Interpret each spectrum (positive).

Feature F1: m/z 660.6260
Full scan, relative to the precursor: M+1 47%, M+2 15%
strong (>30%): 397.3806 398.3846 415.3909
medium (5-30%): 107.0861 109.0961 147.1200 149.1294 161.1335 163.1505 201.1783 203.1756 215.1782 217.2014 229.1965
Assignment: Low-mass fragments fit 107.0861 C8H11+. Retention 414 s. CE 20.

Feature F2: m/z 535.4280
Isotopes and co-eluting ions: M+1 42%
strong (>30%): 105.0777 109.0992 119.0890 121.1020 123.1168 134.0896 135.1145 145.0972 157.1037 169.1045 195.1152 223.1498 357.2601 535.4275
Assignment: Unknown. Retention 420 s. CE 20.

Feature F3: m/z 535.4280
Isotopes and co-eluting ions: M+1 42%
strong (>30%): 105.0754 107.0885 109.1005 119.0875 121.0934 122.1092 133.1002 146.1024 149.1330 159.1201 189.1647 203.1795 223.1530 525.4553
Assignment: Low-mass fragments fit 149.1330 C11H17+. Retention 421 s. CE 20.

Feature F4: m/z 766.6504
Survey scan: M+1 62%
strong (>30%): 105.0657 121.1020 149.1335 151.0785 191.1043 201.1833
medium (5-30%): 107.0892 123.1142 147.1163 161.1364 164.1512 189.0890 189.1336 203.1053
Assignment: Low-mass fragments fit 149.1335 C11H17+. Retention 421 s. CE 20.

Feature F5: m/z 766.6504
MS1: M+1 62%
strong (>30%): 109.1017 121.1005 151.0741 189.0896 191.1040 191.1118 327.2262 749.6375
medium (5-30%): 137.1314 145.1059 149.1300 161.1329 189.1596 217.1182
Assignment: Low-mass fragments fit 161.1329 C12H17+, 109.1017 C8H13+. Retention 421 s. CE 20.

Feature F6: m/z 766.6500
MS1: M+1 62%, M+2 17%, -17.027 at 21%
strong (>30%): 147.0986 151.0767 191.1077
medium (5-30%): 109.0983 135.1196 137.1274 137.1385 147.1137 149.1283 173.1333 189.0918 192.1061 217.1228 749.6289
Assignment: Neutral losses: NH3 to 749.6289. Retention 422 s. CE 20.

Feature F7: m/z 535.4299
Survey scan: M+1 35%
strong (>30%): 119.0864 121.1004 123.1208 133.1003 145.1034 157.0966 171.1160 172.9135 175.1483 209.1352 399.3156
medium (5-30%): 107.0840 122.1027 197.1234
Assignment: No confident match or formula. Retention 423 s. CE 20.

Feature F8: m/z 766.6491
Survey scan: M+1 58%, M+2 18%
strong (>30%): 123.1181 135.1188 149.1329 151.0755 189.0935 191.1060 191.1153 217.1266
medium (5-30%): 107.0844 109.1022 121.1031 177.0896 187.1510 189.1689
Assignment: Low-mass fragments fit 149.1329 C11H17+, 123.1181 C9H15+, 109.1022 C8H13+. Retention 423 s. CE 20.

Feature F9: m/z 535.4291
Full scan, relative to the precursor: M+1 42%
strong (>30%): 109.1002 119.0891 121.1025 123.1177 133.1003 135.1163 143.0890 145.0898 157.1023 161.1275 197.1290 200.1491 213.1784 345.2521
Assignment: Low-mass fragments fit 123.1177 C9H15+. Retention 423 s. CE 20.

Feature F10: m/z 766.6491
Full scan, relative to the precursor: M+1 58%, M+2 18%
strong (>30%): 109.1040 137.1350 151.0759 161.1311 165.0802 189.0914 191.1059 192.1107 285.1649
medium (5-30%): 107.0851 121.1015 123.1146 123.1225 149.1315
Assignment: No confident match or formula. Retention 424 s. CE 20.

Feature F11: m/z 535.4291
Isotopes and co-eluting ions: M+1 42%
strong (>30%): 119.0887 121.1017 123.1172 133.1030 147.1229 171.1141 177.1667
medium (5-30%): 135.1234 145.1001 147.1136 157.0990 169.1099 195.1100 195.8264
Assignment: Low-mass fragments fit 123.1172 C9H15+. Retention 424 s. CE 20.

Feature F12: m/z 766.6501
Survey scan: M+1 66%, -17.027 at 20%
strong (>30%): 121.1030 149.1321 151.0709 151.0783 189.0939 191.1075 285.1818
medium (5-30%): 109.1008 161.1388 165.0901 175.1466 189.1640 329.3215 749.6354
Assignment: Low-mass fragments fit 161.1388 C6H17N4O+. Retention 424 s. CE 20.

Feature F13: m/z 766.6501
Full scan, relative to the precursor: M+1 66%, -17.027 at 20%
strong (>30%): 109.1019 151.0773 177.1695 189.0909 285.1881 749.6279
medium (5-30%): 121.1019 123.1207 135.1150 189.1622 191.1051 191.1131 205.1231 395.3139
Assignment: Neutral losses: NH3 to 749.6279. Low-mass fragments fit 109.1019 C8H13+. Retention 425 s. CE 20.

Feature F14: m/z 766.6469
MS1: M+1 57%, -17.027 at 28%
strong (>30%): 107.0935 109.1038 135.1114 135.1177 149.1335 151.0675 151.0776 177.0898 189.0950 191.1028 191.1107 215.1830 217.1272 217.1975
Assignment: Low-mass fragments fit 149.1335 C11H17+, 135.1177 C10H15+, 135.1114 C5H15N2O2+. Retention 426 s. CE 20.

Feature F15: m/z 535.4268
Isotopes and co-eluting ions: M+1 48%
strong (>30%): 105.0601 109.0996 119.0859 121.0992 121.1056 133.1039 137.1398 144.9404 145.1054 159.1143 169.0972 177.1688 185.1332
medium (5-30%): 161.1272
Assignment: Best ion formula, uncertain: C40H55+. This scan alone may not settle the call. Much of the strong signal is not assigned to this ion. Retention 426 s. CE 20.

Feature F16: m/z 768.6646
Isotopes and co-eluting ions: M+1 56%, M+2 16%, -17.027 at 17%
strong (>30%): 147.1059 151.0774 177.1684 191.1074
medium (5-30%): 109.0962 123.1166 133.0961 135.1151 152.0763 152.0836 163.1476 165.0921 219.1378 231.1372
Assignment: Best ion formula, uncertain: C53H86NO2+. Much of the strong signal is not assigned to this ion. Retention 427 s. CE 20.

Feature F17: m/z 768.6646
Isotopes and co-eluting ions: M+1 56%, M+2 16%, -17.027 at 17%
strong (>30%): 151.0754 [C9H11O2+]
medium (5-30%): 107.0820 109.1032 111.1130 121.1046 123.1201 149.1308 [C11H17+] 161.1262 163.1511 191.1089 205.1174 205.1279 309.2719 751.5818
Assignment: Best ion formula, uncertain: C53H86NO2+. Retention 427 s. CE 20.

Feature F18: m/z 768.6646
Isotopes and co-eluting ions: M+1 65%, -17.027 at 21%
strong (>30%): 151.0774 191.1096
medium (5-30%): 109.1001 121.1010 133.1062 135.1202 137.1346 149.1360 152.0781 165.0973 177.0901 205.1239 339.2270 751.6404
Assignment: Best ion formula, uncertain: C53H86NO2+. This scan alone may not settle the call. Much of the strong signal is not assigned to this ion. Retention 428 s. CE 20.

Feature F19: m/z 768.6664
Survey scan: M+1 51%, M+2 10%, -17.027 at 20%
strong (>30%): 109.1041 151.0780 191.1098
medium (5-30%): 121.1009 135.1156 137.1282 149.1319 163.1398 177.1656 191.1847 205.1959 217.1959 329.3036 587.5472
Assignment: Best ion formula, uncertain: C53H86NO2+. This scan alone may not settle the call. Much of the strong signal is not assigned to this ion. Retention 429 s. CE 20.

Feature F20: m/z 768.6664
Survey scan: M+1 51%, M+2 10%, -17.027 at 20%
strong (>30%): 151.0760 [C9H11O2+] 191.1047 [C12H15O2+]
medium (5-30%): 109.1014 [C8H13+] 123.1178 [C9H15+] 134.0951 135.1208 137.1322 [C10H17+] 149.1357 161.1278 163.1449 165.0903 [C10H13O2+] 177.1642 [C13H21+] 191.1183 205.1195
Assignment: C53H86NO2+; most likely C53H82O2 as [M+NH4]+. No structure assigned. Class: Prenol lipids. This scan alone may not settle the call. Retention 429 s. CE 20.
Ranked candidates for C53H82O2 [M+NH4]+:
plastochromanol 8, CC(C)=CCCC(C)=CCCC(C)=CCCC(C)=CCCC(C)=CCCC(C)=CCCC(C)=CCCC(C)=CCCC1(C)CCc2cc(O)c(C)c(C)c2O1 (0.23)
plastoquinol-9, CC(C)=CCCC(C)=CCCC(C)=CCCC(C)=CCCC(C)=CCCC(C)=CCCC(C)=CCCC(C)=CCCC(C)=CCc1cc(O)c(C)c(C)c1O (0.10)
not listed (0.67)

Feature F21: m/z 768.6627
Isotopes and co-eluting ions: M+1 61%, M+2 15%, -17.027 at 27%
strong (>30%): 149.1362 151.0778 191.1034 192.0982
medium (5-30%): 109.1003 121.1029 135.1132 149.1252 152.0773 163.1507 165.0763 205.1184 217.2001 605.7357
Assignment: Best ion formula, uncertain: C53H86NO2+. This scan alone may not settle the call. Much of the strong signal is not assigned to this ion. Retention 430 s. CE 20.

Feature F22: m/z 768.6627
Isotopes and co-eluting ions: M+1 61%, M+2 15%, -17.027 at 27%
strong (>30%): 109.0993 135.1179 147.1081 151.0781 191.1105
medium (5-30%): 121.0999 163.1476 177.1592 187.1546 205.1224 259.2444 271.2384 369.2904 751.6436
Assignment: Best ion formula, uncertain: C53H86NO2+. This scan alone may not settle the call. Much of the strong signal is not assigned to this ion. Retention 430 s. CE 20.

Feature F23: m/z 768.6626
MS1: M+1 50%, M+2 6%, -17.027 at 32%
strong (>30%): 109.1021 [C8H13+] 151.0725 191.1047 [C12H15O2+] 205.1198 287.1884
medium (5-30%): 121.1007 123.1175 [C9H15+] 133.1059 135.1163 [C10H15+] 149.1308 [C11H17+] 159.1157 [C12H15+] 163.0774 570.8209 711.1660
Assignment: Best ion formula, uncertain: C53H86NO2+. This scan alone may not settle the call. Retention 431 s. CE 20.

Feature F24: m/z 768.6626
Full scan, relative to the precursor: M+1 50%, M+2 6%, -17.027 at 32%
strong (>30%): 151.0743 [C9H11O2+]
medium (5-30%): 107.0781 109.1023 [C8H13+] 135.1184 [C10H15+] 152.0828 177.1636 [C13H21+] 187.1072 191.1098 192.1067 203.1740 205.1291 219.1337 374.3808 [C26H48N+] 583.2392
Assignment: Best ion formula, uncertain: C53H86NO2+. This scan alone may not settle the call. Retention 431 s. CE 20.

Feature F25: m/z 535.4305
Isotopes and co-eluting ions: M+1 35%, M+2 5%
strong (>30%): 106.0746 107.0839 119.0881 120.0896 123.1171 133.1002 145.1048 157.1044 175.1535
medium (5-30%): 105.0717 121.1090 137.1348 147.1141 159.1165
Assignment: Best ion formula, uncertain: C40H55+. This scan alone may not settle the call. Much of the strong signal is not assigned to this ion. Retention 435 s. CE 20.

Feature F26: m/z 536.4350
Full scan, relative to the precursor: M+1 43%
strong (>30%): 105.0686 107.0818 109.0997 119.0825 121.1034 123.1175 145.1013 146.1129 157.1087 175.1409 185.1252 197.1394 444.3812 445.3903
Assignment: Best ion formula, uncertain: C40H55+. The selected precursor is its M+1 isotope peak. Retention 441 s. CE 20.

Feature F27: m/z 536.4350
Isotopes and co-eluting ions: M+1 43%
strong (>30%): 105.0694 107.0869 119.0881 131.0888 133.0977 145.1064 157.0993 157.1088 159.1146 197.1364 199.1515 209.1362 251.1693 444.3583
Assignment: Best ion formula, uncertain: C40H55+. The selected precursor is its M+1 isotope peak. Retention 441 s. CE 20.

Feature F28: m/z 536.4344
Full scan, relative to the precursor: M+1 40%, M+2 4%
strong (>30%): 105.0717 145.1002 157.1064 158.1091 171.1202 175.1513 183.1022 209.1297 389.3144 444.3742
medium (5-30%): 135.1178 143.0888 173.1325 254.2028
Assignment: Best ion formula, uncertain: C40H55+. The selected precursor is its M+1 isotope peak. Retention 441 s. CE 20.

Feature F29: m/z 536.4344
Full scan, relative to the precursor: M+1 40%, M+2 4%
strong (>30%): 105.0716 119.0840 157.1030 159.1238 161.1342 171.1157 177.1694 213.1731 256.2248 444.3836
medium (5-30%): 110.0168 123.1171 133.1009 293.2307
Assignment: Best ion formula, uncertain: C40H55+. The selected precursor is its M+1 isotope peak. Retention 442 s. CE 20.

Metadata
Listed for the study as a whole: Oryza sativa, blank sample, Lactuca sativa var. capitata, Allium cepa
Acquired on: Waters Xevo G2 Q-Tof
Sample: organism: Arachis hypogaea; growth med: soil (promix and vermiculite); tissue: leaf, stem
Study: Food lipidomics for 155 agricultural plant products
